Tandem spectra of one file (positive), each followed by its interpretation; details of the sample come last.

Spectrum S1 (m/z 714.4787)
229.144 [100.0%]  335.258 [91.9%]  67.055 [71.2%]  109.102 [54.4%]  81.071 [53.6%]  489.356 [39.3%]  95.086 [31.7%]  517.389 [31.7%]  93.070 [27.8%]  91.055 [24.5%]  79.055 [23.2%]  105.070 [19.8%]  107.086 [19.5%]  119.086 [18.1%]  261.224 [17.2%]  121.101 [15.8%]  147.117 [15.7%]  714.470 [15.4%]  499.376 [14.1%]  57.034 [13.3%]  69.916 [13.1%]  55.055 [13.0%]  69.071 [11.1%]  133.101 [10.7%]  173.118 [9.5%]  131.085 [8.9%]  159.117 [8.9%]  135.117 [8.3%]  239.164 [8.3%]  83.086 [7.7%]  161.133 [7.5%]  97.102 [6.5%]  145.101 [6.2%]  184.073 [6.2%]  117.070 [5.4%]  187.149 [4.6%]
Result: Small ions: 173.118 C9H17O3+, 161.133 C12H17+, 159.117 C12H15+, 147.117 C11H15+, 135.117 C10H15+, 133.101 C10H13+, 131.085 C10H11+, 121.101 C9H13+, 119.086 C9H11+, 117.070 C9H9+, 109.102 C8H13+, 107.086 C8H11+, 105.070 C8H9+, 97.102 C7H13+, 95.086 C7H11+, 93.070 C7H9+, 91.055 C7H7+, 83.086 C6H11+, 81.071 C6H9+, 79.055 C6H7+, 69.071 C5H9+. No formula scored well. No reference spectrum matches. Collision energy 27.5.

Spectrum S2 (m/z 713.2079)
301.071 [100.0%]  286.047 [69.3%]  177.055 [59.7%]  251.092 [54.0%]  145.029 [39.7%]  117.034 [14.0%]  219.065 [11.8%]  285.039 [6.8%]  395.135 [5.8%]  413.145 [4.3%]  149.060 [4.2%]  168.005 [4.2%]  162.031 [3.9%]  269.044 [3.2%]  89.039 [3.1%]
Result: Tentative formulas, best first: C35H37O16+ 0.90. The first would be C35H36O16 as [M+H]+. Under C35H37O16+: fragment formulas: 413.145 C19H25O10+, 395.135 C19H23O9+, 301.071 C16H13O6+, 285.039 C15H9O6+, 251.092 C13H15O5+, 219.065 C12H11O4+, 177.055 C10H9O3+, 149.060 C9H9O2+, 145.029 C9H5O2+, 117.034 C8H5O+. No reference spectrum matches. Collision energy 27.5.

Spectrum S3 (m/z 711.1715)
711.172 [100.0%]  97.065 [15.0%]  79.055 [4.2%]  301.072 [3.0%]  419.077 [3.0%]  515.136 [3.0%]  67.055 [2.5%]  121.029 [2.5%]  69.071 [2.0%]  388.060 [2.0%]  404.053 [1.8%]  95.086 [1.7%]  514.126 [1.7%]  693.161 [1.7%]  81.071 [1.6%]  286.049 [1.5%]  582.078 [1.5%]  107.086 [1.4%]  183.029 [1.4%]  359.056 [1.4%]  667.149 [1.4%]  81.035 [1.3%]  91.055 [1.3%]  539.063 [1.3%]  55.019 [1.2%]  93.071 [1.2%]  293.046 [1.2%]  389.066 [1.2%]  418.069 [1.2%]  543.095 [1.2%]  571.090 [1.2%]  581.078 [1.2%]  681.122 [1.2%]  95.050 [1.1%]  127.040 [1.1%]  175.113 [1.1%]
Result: Mass differences fit H2O to 693.161. Small ions: 127.040 C6H7O3+, 107.086 C8H11+, 97.065 C6H9O+, 95.086 C7H11+. No formula scored well. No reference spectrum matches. Collision energy 27.5.
